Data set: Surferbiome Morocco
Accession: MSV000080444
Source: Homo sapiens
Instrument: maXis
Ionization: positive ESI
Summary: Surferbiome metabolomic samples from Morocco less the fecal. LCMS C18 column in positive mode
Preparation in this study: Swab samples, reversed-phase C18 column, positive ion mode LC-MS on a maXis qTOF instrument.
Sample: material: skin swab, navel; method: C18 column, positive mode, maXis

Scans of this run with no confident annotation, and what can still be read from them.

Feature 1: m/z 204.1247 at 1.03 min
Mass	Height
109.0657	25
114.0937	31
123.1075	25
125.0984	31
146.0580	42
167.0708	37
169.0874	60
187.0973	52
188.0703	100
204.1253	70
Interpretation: Tentative composition C9H18NO4+. Some main peaks are unassigned, so the spectrum may be mixed.

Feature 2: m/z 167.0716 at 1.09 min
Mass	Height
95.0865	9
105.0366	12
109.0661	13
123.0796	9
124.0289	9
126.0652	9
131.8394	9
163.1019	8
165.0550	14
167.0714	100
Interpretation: Ion formula C9H11O3+; adduct and structure open.

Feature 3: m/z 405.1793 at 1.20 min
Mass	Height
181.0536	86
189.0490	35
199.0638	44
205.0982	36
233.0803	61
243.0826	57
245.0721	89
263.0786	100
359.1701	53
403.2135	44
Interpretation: Tentative formulas, best first: C20H26FN4O2S+ 0.77. The first would be C20H25FN4O2S as [M+H]+. Under C20H26FN4O2S+: assigned ions: 263.0786 C12H12FN4S+, 245.0721 C13H10FN2O2+, 243.0826 C15H12FO2+, 205.0982 C11H13N2O2+.

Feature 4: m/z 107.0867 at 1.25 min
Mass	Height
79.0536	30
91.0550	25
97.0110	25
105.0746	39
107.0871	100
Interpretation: Ion formula C8H11+; adduct and structure open.

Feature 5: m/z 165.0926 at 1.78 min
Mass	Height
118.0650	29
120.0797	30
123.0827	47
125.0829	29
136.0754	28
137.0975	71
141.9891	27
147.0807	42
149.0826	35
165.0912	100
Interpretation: Tentative formulas, best first: C10H13O2+ 0.59. Under C10H13O2+: fragments: 147.0807 C10H11O+, 137.0975 C9H13O+, 123.0827 C8H11O+. Neutral losses: CO to 137.0975, C2H2O to 123.0827.

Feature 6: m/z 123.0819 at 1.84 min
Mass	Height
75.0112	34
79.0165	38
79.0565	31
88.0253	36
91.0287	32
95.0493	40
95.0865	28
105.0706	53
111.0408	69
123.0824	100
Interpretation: Tentative composition C8H11O+.

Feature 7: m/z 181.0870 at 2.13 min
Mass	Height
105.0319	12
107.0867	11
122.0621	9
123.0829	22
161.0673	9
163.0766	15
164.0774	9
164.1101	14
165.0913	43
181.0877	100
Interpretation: Ion formula C10H13O3+; adduct and structure open.

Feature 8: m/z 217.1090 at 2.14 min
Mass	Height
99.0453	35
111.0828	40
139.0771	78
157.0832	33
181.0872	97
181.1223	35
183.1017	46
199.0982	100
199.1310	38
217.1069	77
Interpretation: Tentative composition C10H17O5+.

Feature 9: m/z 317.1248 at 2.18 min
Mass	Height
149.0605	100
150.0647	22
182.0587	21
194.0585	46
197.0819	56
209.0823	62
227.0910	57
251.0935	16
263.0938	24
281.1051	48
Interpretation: Likely formula C14H20O8 ([M+H]+, ion C14H21O8+).
Annotated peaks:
281.1051 C14H17O6+ (2 H2O lost)
263.0938 C14H15O5+ (3 H2O lost)
251.0935 C13H15O5+ (CH6O3 lost)
227.0910 C11H15O5+ (C3H6O3 lost)
209.0823 C11H13O4+
197.0819 C10H13O4+
149.0605 C9H9O2+

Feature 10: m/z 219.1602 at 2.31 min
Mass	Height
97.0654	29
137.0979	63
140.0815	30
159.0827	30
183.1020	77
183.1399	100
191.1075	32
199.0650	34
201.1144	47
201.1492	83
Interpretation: Tentative composition C11H23O4+. Some main peaks are unassigned, so the spectrum may be mixed.

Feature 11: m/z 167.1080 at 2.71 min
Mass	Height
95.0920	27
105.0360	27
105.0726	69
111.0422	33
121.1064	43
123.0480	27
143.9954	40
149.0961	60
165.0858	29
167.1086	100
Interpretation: Ion formula C10H15O2+; adduct and structure open.

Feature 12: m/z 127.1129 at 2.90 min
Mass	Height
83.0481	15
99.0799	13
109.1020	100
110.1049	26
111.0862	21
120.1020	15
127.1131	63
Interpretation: Likely formula C8H14O ([M+H]+, ion C8H15O+). This scan alone may not settle the call.
Annotated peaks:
127.1131 C8H15O+ (precursor)
109.1020 C8H13+ (H2O lost)
99.0799 C6H11O+ (C2H4 lost)

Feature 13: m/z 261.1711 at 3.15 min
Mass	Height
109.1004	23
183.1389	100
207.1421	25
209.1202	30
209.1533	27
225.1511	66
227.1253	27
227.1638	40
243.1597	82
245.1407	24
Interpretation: Tentative composition C13H25O5+.
Annotated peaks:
245.1407 C12H21O5+ (CH4 lost)
243.1597 C13H23O4+ (H2O lost)
225.1511 C13H21O3+ (2 H2O lost)
209.1202 C12H17O3+ (CH8O2 lost)
183.1389 C11H19O2+ (C2H6O3 lost)
109.1004 C8H13+

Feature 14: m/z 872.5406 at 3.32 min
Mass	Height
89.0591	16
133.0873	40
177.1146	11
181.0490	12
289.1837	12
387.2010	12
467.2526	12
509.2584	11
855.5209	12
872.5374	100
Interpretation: Neutral losses: NH3 to 855.5209. Fragments with one fitting formula: 89.0591 C4H9O2+. Commonly read as 89.0591 (polyethylene glycol unit), though other structures fit.

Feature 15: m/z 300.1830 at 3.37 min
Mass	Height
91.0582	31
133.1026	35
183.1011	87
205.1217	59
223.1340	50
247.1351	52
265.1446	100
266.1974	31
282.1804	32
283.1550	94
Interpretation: Tentative composition C15H26NO5+.
Annotated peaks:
283.1550 C15H23O5+ (NH3 lost)
265.1446 C15H21O4+ (H2O + NH3 lost)
247.1351 C15H19O3+ (2 H2O + NH3 lost)
223.1340 C13H19O3+ (C2H7NO2 lost)
133.1026 C10H13+

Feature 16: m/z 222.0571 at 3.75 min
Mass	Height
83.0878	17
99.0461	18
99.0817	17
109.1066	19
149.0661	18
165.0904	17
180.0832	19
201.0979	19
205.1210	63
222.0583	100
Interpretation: Ion formula C9H13NNaO2S+; adduct and structure open. This ion alone may not settle the call. Some main peaks are unassigned, so the spectrum may be mixed.

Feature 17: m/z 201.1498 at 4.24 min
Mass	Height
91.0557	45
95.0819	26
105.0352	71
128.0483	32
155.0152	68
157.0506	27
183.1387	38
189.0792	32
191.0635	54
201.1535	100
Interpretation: Neutral losses: H2O to 183.1387.

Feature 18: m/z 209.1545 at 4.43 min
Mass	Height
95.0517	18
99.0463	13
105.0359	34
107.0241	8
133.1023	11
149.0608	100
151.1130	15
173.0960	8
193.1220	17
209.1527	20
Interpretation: Tentative composition C13H21O2+. The call may need more than this one scan.
Annotated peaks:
193.1220 C12H17O2+ (CH4 lost)
151.1130 C10H15O+ (C3H6O lost)
133.1023 C10H13+ (C3H8O2 lost)
105.0359 C7H5O+
99.0463 C5H7O2+
95.0517 C6H7O+

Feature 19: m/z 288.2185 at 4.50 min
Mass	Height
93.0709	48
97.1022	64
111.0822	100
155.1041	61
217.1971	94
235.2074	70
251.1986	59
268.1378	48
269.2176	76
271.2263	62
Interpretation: Tentative composition C15H30NO4+. Some main peaks are unassigned, so the spectrum may be mixed.

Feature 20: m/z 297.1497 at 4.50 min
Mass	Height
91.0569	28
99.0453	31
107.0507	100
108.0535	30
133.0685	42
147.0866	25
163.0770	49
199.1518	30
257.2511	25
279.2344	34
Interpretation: Tentative composition C19H21O3+. Some main peaks are unassigned, so the spectrum may be mixed.

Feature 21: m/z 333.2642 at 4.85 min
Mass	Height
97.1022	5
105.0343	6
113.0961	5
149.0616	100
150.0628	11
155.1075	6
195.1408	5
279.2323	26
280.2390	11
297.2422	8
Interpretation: Tentative formulas, best first: C18H37O5+ 0.45. Neutral losses: 3 H2O to 279.2323. Fragments with one fitting formula: 97.1022 C7H13+.

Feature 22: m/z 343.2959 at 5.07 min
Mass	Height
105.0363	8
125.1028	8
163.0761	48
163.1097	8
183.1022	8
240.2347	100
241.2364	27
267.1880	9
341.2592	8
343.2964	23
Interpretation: Tentative composition C19H39N2O3+.
Annotated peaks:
343.2964 C19H39N2O3+ (precursor)
240.2347 C15H30NO+
183.1022 C10H15O3+
163.1097 C6H15N2O3+
163.0761 C10H11O2+

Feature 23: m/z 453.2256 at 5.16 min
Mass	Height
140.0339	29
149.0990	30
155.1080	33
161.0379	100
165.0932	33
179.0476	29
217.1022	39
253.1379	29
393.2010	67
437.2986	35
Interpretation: Unknown.

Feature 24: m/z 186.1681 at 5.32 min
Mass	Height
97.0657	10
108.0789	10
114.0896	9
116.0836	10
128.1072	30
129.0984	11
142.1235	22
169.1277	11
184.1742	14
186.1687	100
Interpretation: Unassigned.

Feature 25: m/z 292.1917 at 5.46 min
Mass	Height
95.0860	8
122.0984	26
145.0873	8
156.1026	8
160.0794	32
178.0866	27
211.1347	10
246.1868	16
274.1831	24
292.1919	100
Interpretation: Likely formula C17H25NO3 ([M+H]+, ion C17H26NO3+).

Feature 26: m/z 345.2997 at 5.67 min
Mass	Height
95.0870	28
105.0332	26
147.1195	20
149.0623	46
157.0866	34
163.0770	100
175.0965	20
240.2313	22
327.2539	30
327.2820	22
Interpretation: Tentative formulas, best first: C20H41O4+ 0.20. Fragments with one fitting formula: 95.0870 C7H11+.

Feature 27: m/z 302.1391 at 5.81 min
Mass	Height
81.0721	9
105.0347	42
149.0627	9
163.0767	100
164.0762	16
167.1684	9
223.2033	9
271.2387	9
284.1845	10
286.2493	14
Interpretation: Tentative composition C17H20NO4+.
Annotated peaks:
163.0767 C10H11O2+
149.0627 C9H9O2+
105.0347 C7H5O+
81.0721 C6H9+
Candidates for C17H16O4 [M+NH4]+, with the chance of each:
CC(COC(=O)c1ccccc1)OC(=O)c1ccccc1 0.30
not listed 0.70

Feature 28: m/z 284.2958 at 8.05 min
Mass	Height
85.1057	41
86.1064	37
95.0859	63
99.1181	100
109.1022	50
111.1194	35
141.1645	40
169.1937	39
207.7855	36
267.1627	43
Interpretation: Tentative composition C18H38NO+. Some main peaks are unassigned, so the spectrum may be mixed.

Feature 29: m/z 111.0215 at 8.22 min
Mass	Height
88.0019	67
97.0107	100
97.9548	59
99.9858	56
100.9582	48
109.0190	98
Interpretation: Tentative composition C2H8O3P+. Some main peaks are unassigned, so the spectrum may be mixed.

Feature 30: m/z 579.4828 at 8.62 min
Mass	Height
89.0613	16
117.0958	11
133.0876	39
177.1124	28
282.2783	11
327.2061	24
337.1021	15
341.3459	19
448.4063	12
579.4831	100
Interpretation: Tentative composition C32H67O8+. The call may need more than this one scan.
